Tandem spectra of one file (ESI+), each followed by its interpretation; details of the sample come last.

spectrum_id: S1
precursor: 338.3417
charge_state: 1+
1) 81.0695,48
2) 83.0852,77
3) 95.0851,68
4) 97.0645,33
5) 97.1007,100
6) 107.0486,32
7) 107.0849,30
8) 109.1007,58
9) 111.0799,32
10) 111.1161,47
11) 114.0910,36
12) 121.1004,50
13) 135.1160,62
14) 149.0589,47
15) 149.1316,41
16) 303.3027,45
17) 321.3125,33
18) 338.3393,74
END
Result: Mass differences fit NH3 to 321.3125, H2O + NH3 to 303.3027. Likely formula C22H43NO ([M+H]+, ion C22H44NO+). Class: Fatty Acyls. Retention time: 16.4 min. CE 27.

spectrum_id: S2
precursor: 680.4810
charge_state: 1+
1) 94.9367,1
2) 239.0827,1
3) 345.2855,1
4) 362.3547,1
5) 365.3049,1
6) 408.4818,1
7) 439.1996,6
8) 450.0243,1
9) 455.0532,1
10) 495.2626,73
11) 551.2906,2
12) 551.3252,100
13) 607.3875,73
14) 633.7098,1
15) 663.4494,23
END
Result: Mass differences fit NH3 to 663.4494. Fragment formulas: 607.3875 C38H56O4P+, 551.3252 C34H48O4P+, 495.2626 C30H40O4P+. Likely Tris(2,4-di-tert-butylphenyl)phosphate, CC(C)(C)c1ccc(OP(=O)(Oc2ccc(C(C)(C)C)cc2C(C)(C)C)Oc2ccc(C(C)(C)C)cc2C(C)(C)C)c(C(C)(C)C)c1 or a close isomer (C42H63O4P, [M+NH4]+). Class: Organic phosphoric acids and derivatives. Retention time: 16.4 min. CE 27.
Chance of each structure for C42H63O4P [M+NH4]+: Tris(2,4-di-tert-butylphenyl)phosphate, CC(C)(C)c1ccc(OP(=O)(Oc2ccc(C(C)(C)C)cc2C(C)(C)C)Oc2ccc(C(C)(C)C)cc2C(C)(C)C)c(C(C)(C)C)c1: 0.40; tris(3,5-ditert-butylphenyl) phosphate, CC(C)(C)c1cc(OP(=O)(Oc2cc(C(C)(C)C)cc(C(C)(C)C)c2)Oc2cc(C(C)(C)C)cc(C(C)(C)C)c2)cc(C(C)(C)C)c1: 0.04; not listed: 0.56

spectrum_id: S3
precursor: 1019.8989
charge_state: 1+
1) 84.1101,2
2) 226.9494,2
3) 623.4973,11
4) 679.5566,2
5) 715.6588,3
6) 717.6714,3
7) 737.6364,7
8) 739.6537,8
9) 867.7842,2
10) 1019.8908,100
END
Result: Tentative composition C65H120NaO6+. Retention time: 16.5 min. CE 27.

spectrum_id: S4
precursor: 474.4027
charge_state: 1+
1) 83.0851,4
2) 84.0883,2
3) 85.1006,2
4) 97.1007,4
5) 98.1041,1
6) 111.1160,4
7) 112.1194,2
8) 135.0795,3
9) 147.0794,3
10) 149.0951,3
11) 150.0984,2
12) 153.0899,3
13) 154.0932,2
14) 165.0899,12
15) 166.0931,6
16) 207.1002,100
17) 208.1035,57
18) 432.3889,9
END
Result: [M+H]+ of C31H52O3; a weak lead is alpha-TOCHOPHERYL ACETATE, CC(=O)Oc1c(C)c(C)c2c(c1C)CCC(C)(CCCC(C)CCCC(C)CCCC(C)C)O2 or something close to it. Class: Prenol lipids. What was isolated is the M+1 isotope of that ion. Retention time: 16.5 min. CE 27.

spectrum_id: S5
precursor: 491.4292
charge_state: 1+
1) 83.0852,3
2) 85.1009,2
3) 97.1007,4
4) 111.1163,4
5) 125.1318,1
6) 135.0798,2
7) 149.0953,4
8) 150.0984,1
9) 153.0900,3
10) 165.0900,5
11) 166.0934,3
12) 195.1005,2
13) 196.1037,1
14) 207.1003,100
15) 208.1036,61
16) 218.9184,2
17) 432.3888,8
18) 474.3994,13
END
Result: Mass differences fit NH3 to 474.3994. [M+NH4]+ of C31H52O3; a weak lead is alpha-TOCHOPHERYL ACETATE, CC(=O)Oc1c(C)c(C)c2c(c1C)CCC(C)(CCCC(C)CCCC(C)CCCC(C)C)O2 or something close to it. Class: Prenol lipids. What was isolated is the M+1 isotope of that ion. Retention time: 16.5 min. CE 27.

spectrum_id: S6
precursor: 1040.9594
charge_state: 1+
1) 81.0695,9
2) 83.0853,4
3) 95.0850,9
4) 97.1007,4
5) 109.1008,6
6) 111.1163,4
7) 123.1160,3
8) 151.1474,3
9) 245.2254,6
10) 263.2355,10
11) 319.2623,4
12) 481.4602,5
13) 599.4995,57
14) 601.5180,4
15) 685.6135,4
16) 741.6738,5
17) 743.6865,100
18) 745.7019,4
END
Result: Main product ions: 743.6865 C49H91O4+, 599.4995 C39H67O4+, 263.2355 C18H31O+, 95.0850 C7H11+. Tentative composition C67H126NO6+. Retention time: 16.5 min. CE 27.

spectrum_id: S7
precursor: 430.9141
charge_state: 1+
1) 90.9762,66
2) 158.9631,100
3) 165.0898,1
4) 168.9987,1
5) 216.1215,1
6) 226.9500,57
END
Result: Likely inorganic or metal-containing ion. Retention time: 16.5 min. CE 27.

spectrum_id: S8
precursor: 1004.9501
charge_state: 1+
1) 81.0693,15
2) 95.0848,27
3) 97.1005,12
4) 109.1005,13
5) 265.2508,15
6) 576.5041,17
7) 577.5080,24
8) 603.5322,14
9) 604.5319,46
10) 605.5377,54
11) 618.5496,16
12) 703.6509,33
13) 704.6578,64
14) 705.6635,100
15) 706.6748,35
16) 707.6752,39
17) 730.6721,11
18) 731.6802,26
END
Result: The ion is C64H124NO6+. What was isolated is the M+2 isotope of that ion. Retention time: 16.5 min. CE 27.

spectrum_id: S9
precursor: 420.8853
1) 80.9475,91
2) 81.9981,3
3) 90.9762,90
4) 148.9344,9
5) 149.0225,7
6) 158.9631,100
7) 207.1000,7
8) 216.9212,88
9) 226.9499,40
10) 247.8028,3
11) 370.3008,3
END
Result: Likely inorganic or metal-containing ion. Retention time: 16.5 min. CE 27.

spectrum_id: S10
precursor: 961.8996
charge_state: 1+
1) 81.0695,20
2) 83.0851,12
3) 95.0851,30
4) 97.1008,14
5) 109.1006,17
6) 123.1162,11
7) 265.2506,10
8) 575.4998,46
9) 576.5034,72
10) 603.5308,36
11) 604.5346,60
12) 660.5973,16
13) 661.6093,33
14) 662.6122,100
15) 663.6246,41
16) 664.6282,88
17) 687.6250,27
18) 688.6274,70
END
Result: Tentative composition C61H118NO6+. Retention time: 16.5 min. CE 27.

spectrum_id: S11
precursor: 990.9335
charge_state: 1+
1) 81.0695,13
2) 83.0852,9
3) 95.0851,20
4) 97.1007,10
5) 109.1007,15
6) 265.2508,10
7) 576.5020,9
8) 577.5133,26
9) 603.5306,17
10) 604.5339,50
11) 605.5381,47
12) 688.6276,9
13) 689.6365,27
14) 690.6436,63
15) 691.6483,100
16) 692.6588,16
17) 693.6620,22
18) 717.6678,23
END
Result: Small ions: 109.1007 C8H13+, 97.1007 C7H13+, 95.0851 C7H11+, 83.0852 C6H11+, 81.0695 C6H9+. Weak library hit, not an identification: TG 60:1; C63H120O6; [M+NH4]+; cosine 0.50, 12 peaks. Retention time: 16.5 min. CE 27.

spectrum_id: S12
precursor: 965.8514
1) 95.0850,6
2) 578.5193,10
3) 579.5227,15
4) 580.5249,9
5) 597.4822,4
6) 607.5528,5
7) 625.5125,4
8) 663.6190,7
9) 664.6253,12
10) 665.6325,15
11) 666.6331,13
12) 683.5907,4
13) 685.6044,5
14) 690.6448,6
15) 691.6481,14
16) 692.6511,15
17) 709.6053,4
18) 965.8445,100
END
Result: Tentative composition C61H114NaO6+. Retention time: 16.5 min. CE 27.

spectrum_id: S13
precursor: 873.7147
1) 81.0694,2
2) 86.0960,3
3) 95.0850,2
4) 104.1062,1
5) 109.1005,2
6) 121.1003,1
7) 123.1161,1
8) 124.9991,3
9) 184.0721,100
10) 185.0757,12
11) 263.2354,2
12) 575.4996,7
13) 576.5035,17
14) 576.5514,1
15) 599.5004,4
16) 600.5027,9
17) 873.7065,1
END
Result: Lipid PC 42:1 (C50H98NO8P, [M+H]+); chains and positions are not fixed. What was isolated is the M+1 isotope of that ion. Retention time: 16.5 min. CE 27.

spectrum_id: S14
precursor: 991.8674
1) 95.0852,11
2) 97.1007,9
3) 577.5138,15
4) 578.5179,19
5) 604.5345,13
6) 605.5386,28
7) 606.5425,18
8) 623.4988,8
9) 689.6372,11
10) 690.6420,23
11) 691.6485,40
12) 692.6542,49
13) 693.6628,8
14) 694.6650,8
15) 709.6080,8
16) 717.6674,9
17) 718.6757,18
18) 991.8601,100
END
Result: Tentative composition C63H116NaO6+. Class: Glycerolipids. The spectrum may be mixed. Retention time: 16.5 min. CE 27.

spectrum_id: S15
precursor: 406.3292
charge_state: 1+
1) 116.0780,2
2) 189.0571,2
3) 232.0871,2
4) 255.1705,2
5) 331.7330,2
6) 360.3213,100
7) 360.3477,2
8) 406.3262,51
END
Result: Mass differences fit CH2O2 to 360.3213. Tentative composition C23H45NNaO3+. This scan alone may not settle the call. Retention time: 16.5 min. CE 27.
Chance of each structure for C23H45NO3 [M+Na]+: Serinolamide A, CCCCCCCCCCCCCC=CCCC(=O)N(C)C(CO)COC: 0.14; not listed: 0.86

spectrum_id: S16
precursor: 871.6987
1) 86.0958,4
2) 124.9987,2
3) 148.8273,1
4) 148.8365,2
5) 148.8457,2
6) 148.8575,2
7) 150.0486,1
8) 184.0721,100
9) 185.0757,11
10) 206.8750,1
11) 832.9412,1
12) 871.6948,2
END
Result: Lipid PC 42:2 (C50H96NO8P, [M+H]+); chains and positions are not fixed. What was isolated is the M+1 isotope of that ion. Retention time: 16.5 min. CE 27.

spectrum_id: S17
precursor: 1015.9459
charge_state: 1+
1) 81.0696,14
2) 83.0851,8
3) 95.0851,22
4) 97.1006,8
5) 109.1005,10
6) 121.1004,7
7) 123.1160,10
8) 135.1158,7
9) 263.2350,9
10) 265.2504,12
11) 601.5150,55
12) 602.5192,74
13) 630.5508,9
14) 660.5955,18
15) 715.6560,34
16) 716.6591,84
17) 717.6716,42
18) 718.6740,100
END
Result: Tentative composition C65H124NO6+. Retention time: 16.5 min. CE 27.

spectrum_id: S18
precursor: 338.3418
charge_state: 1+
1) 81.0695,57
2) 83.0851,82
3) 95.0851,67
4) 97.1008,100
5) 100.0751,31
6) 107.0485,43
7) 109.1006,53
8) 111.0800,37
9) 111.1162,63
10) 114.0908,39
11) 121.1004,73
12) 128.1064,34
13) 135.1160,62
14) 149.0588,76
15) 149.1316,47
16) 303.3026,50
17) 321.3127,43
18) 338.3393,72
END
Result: Mass differences fit NH3 to 321.3127, H2O + NH3 to 303.3026. Fragment formulas: 121.1004 C9H13+, 97.1008 C7H13+, 83.0851 C6H11+. Likely formula C22H43NO ([M+H]+, ion C22H44NO+). Class: Fatty Acyls. Retention time: 16.5 min. CE 27.

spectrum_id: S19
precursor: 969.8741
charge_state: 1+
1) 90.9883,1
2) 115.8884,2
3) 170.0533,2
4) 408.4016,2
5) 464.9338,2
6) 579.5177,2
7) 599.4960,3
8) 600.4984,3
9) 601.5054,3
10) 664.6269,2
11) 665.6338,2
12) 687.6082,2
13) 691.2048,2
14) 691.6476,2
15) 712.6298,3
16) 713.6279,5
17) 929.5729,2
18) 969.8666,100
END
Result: Tentative composition C63H115O6+. What was isolated is the M+2 isotope of that ion. Retention time: 16.5 min. CE 27.

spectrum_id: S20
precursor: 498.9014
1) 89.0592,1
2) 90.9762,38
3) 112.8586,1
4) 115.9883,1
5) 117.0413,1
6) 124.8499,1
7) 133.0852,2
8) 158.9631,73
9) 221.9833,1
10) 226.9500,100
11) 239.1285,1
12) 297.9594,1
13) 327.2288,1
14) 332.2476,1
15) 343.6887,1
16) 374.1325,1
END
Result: Probably not a sample metabolite as such: salt cluster ion, C7H3O10F6Na6+. Retention time: 16.5 min. CE 27.

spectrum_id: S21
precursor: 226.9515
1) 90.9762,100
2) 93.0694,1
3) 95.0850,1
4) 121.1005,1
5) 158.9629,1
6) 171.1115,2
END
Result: Probably not a sample metabolite as such: salt cluster ion, C3HO4F3Na3+. Retention time: 16.6 min. CE 27.

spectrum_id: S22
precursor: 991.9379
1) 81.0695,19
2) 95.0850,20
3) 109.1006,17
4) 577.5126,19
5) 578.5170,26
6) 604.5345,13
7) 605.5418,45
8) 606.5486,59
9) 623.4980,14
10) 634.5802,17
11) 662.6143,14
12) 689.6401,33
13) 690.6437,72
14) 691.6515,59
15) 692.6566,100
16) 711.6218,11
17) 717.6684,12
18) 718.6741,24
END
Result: Tentative composition C62H123N2O6+. This ion alone may not settle the call. Retention time: 16.6 min. CE 27.

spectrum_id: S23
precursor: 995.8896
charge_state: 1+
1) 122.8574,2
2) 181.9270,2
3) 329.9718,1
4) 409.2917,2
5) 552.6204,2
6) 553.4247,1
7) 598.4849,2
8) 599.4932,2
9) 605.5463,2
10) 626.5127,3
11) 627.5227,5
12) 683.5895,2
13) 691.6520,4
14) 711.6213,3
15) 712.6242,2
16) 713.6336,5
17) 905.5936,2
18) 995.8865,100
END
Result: The ion is C63H118NaO6+. Class: Glycerolipids. What was isolated is the M+2 isotope of that ion. Retention time: 16.6 min. CE 27.

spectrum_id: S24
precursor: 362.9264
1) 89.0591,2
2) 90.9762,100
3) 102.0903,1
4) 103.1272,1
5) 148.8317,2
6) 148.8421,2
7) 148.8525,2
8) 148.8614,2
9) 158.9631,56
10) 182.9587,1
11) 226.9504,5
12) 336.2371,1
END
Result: Probably not a sample metabolite as such: salt cluster ion, C5H5O10Na6+. Retention time: 16.6 min. CE 27.

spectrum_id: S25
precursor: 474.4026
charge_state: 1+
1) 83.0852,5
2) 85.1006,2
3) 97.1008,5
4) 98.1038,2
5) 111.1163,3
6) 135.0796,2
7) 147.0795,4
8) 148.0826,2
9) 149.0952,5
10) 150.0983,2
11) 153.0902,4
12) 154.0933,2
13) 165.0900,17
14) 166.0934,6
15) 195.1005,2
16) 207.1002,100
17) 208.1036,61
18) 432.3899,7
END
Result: [M+H]+ of C31H52O3; a weak lead is alpha-TOCHOPHERYL ACETATE, CC(=O)Oc1c(C)c(C)c2c(c1C)CCC(C)(CCCC(C)CCCC(C)CCCC(C)C)O2 or something close to it. Class: Prenol lipids. What was isolated is the M+1 isotope of that ion. Retention time: 16.6 min. CE 27.

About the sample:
Species: Helicoverpa armigera
Acquired on: Thermo Fusion Tribrid Orbitrap
Study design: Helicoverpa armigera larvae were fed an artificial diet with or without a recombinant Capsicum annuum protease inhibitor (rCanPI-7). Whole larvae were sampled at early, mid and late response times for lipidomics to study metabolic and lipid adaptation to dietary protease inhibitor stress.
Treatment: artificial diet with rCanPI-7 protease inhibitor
Method: positive mode
Material: whole larvae
Time: mid response (12-24 h)
Medium: artificial diet
Dataset: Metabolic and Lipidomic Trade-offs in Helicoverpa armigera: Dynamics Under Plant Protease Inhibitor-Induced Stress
